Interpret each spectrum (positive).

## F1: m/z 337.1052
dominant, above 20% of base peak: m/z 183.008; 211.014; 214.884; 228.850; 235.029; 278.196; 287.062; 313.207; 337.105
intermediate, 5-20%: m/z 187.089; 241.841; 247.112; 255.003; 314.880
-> Tentative composition C18H18NaO5+. This ion alone may not settle the call. Much of the strong signal is not assigned to this ion. It comes off at 1.0 min.

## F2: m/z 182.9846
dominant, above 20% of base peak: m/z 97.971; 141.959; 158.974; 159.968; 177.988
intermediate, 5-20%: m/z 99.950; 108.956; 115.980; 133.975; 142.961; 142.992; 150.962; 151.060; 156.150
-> Likely inorganic or metal-containing ion. This scan alone may not settle the call. It comes off at 0.8 min.

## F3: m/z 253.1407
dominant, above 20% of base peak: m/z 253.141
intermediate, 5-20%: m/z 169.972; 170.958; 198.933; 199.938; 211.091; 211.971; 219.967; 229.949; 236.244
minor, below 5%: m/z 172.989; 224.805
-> Tentative composition C12H22NaO4+. This ion alone may not settle the call. It comes off at 0.8 min.

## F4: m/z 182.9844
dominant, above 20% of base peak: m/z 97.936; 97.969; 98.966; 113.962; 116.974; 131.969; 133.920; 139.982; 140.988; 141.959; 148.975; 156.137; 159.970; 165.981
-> Likely inorganic or metal-containing ion. This scan alone may not settle the call. It comes off at 1.1 min.

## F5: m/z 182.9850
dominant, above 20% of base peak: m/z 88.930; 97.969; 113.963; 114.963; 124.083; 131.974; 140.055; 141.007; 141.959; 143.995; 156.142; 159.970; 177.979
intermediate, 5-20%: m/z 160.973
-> Likely inorganic or metal-containing ion. It comes off at 1.6 min.

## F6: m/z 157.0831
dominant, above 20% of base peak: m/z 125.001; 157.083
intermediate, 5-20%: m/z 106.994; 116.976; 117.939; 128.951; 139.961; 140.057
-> Tentative composition C6H14NaO3+. This ion alone may not settle the call. It comes off at 0.8 min.

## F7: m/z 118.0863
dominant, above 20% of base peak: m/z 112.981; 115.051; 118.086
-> Tentative composition C5H12NO2+. This scan alone may not settle the call. It comes off at 1.2 min.

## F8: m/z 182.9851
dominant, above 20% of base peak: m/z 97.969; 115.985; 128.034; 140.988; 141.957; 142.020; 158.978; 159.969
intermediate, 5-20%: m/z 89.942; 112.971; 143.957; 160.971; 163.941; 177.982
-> Likely inorganic or metal-containing ion. This scan alone may not settle the call. It comes off at 1.6 min.

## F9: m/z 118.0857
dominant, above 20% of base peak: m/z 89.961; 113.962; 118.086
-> Tentative composition C5H12NO2+. This scan alone may not settle the call. It comes off at 1.1 min.

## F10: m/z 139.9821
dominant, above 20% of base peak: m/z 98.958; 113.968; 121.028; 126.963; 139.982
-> Likely inorganic or metal-containing ion. This scan alone may not settle the call. It comes off at 1.8 min.

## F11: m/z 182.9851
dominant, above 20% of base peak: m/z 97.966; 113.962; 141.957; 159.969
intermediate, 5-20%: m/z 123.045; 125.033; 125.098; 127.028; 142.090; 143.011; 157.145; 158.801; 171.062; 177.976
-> Likely inorganic or metal-containing ion. This scan alone may not settle the call. It comes off at 1.3 min.

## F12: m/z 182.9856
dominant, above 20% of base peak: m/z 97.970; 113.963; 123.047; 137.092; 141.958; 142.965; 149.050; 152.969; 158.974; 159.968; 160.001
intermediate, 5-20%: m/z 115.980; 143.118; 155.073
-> Likely inorganic or metal-containing ion. This scan alone may not settle the call. It comes off at 1.0 min.

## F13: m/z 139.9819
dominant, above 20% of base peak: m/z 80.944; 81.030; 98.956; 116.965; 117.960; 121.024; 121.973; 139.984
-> Likely inorganic or metal-containing ion. This scan alone may not settle the call. It comes off at 1.6 min.

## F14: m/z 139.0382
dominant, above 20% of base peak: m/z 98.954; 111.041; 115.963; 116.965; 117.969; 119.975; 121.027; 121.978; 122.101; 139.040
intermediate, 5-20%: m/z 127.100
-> Tentative composition C7H7O3+. This scan alone may not settle the call. Much of the strong signal is not assigned to this ion. It comes off at 1.8 min.

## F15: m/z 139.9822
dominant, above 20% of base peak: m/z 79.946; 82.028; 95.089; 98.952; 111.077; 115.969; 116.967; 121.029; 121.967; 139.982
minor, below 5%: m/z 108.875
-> Likely inorganic or metal-containing ion. This scan alone may not settle the call. It comes off at 2.2 min.

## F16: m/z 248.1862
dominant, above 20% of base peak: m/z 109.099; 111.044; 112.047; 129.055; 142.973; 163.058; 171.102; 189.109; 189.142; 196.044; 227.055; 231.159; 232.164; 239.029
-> The ion is C12H26NO4+. Much of the strong signal is not assigned to this ion. It comes off at 1.5 min.

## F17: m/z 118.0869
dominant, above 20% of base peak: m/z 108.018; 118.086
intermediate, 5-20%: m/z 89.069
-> Tentative composition C5H12NO2+. This scan alone may not settle the call. It comes off at 1.0 min.

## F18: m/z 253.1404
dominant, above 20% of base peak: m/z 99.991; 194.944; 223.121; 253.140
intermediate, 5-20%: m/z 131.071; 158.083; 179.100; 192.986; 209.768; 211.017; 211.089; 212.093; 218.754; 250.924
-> Tentative composition C12H22NaO4+. This ion alone may not settle the call. Much of the strong signal is not assigned to this ion. It comes off at 0.8 min.

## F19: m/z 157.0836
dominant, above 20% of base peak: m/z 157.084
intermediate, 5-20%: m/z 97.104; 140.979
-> Tentative composition C6H14NaO3+. This ion alone may not settle the call. It comes off at 0.9 min.

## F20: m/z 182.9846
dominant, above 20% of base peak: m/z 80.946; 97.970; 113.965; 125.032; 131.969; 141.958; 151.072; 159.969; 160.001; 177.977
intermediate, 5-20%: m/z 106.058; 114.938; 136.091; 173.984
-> Likely inorganic or metal-containing ion. This scan alone may not settle the call. It comes off at 0.9 min.

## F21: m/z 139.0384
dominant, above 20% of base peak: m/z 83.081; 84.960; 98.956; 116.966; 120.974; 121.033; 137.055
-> The ion is C7H7O3+. This scan alone may not settle the call. Much of the strong signal is not assigned to this ion. It comes off at 1.0 min.

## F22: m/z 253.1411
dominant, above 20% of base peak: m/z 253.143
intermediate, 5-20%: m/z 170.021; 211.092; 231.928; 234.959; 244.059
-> Tentative composition C12H22NaO4+. This ion alone may not settle the call. It comes off at 0.8 min.

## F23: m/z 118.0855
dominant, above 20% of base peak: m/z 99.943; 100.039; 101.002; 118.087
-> Tentative composition C5H12NO2+. This scan alone may not settle the call. It comes off at 1.6 min.

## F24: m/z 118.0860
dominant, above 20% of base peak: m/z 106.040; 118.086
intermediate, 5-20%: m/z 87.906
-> Tentative composition C5H12NO2+. This scan alone may not settle the call. It comes off at 1.1 min.

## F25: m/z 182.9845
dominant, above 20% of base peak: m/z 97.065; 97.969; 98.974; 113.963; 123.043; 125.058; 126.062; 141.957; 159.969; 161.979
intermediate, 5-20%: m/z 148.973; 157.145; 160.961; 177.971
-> Likely inorganic or metal-containing ion. This scan alone may not settle the call. It comes off at 1.1 min.

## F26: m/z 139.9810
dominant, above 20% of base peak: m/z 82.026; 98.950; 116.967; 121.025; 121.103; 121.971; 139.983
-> Likely inorganic or metal-containing ion. It comes off at 2.0 min.

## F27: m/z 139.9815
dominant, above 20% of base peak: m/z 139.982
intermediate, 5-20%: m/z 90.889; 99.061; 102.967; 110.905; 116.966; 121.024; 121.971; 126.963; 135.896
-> Likely inorganic or metal-containing ion. This scan alone may not settle the call. It comes off at 2.0 min.

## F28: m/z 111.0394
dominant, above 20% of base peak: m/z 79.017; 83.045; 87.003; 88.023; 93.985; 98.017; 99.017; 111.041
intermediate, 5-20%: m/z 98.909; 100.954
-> Losses from the precursor: CO to 83.045. No confident formula. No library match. It comes off at 0.9 min.

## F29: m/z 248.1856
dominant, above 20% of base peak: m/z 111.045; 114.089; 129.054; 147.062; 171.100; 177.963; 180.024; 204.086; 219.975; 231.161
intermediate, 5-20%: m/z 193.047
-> The ion is C12H26NO4+. It comes off at 1.8 min.

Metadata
Species named by the depositors: Homo sapiens
Acquired on: maXis
Material: personal beauty product
Method: UPLC-Q-TOF maXis positive mode
Data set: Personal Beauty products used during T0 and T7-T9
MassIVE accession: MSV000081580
